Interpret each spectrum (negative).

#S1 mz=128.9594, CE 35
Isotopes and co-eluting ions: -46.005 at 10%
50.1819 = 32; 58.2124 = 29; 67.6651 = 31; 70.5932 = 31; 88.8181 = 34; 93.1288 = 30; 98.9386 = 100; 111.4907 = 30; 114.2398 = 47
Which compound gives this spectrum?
Likely inorganic or metal-containing ion. This scan alone may not settle the call. It comes off at 12.2 min.

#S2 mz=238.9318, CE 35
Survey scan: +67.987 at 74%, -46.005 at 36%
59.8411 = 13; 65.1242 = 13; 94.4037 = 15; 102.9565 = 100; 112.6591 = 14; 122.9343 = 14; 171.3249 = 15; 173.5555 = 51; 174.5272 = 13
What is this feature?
Likely inorganic or metal-containing ion. This scan alone may not settle the call. It comes off at 12.3 min.

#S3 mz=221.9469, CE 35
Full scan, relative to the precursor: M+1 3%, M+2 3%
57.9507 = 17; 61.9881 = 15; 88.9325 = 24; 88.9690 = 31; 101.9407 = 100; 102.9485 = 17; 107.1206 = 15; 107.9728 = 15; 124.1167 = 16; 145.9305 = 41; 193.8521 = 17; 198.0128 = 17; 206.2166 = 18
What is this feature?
Likely metal adduct ion. It comes off at 12.3 min.

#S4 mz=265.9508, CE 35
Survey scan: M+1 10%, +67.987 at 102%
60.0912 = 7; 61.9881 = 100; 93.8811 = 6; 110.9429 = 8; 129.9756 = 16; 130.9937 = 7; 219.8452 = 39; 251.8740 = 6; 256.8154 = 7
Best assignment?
Probably not a sample metabolite as such: salt cluster ion, C3H3NO9Na3-. It comes off at 12.3 min.

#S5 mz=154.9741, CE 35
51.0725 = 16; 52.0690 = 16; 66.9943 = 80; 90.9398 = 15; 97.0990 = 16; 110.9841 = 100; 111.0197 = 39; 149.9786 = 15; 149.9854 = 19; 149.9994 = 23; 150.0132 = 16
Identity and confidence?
Precursor loses CO2 to 110.9841. The spectrum may be mixed. It comes off at 12.3 min.

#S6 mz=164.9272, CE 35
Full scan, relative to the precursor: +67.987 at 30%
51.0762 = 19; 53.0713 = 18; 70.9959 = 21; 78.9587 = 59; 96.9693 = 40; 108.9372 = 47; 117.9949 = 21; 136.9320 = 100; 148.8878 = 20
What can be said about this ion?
Likely inorganic or metal-containing ion. It comes off at 12.3 min.

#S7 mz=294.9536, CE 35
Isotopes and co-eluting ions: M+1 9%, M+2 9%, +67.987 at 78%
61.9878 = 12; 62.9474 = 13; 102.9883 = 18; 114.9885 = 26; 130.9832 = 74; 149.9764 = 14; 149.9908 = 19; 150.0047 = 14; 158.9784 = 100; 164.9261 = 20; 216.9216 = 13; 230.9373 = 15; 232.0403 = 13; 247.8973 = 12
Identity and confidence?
Likely inorganic or metal-containing ion. It comes off at 12.3 min.

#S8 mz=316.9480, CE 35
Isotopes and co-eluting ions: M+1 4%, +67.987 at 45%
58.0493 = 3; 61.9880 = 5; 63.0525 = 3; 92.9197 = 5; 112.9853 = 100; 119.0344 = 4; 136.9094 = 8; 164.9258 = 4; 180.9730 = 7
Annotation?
Likely inorganic or metal-containing ion. It comes off at 12.3 min.

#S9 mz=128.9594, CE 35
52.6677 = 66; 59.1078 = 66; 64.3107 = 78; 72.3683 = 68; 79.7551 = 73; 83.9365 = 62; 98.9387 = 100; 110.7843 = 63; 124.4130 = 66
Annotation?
Likely inorganic or metal-containing ion. This scan alone may not settle the call. It comes off at 12.3 min.

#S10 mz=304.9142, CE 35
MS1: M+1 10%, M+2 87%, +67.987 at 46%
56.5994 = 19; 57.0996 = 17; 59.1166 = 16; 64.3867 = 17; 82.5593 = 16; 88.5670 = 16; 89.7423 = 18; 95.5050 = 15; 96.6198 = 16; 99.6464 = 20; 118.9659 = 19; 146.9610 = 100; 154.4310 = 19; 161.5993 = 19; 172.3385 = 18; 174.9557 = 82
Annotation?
Likely inorganic or metal-containing ion. It comes off at 12.3 min.

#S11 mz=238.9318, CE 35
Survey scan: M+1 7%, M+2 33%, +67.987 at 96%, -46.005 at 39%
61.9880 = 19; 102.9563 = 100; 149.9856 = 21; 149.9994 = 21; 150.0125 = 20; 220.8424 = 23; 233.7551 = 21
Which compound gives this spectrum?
Likely inorganic or metal-containing ion. It comes off at 12.3 min.

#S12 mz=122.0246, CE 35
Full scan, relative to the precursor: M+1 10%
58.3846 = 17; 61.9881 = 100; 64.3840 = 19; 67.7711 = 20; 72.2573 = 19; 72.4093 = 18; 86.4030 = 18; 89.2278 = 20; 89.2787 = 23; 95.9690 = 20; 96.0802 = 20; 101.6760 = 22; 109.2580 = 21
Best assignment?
Ion formula C6H4NO2-; adduct and structure open. This scan alone may not settle the call. Some main peaks are unassigned, so the spectrum may be mixed. It comes off at 12.4 min.

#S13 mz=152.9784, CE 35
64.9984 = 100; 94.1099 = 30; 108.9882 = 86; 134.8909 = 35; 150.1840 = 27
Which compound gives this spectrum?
Likely inorganic or metal-containing ion. This scan alone may not settle the call. It comes off at 12.4 min.

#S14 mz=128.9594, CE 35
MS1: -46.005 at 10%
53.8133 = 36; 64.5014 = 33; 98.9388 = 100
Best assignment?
Likely inorganic or metal-containing ion. This scan alone may not settle the call. It comes off at 12.4 min.

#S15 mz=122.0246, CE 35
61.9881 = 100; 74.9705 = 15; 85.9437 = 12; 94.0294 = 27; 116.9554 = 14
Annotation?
Ion formula C6H4NO2-; adduct and structure open. This scan alone may not settle the call. Some main peaks are unassigned, so the spectrum may be mixed. It comes off at 12.5 min.

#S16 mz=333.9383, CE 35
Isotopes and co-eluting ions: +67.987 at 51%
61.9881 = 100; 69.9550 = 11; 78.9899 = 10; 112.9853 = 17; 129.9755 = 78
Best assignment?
Probably not a sample metabolite as such: salt cluster ion, C4H4NO11Na4-. It comes off at 12.5 min.

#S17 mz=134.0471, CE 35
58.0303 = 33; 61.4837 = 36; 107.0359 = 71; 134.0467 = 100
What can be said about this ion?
C5H4N5-; most likely C5H5N5 as [M-H]-. No structure assigned. This scan alone may not settle the call. It comes off at 12.5 min.
Annotated peaks: 107.0359 = C4H3N4-; 134.0467 = C5H4N5- (precursor)
Possible structures for C5H5N5 [M-H]- (probability): 0.29 Adenine, Nc1nc[nH]c2ncnc1-2; 0.71 not listed

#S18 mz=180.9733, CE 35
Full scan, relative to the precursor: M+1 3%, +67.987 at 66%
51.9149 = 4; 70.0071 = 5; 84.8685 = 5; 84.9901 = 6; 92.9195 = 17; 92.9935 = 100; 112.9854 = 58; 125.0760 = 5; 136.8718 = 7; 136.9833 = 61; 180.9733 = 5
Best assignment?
Likely inorganic or metal-containing ion. It comes off at 12.5 min.

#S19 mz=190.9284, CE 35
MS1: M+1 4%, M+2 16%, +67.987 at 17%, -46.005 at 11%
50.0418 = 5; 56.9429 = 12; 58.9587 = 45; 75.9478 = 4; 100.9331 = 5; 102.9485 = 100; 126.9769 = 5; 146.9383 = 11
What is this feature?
Likely inorganic or metal-containing ion. It comes off at 12.5 min.

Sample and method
Organism or sample type: Vibrio cholerae
MS platform: Thermo Fusion Orbitrap
Material: bacterial cells
Genotype: wild type
Strain: N16961 background
Method: rp neg
This injection: sample source: Bacterial origin
Title: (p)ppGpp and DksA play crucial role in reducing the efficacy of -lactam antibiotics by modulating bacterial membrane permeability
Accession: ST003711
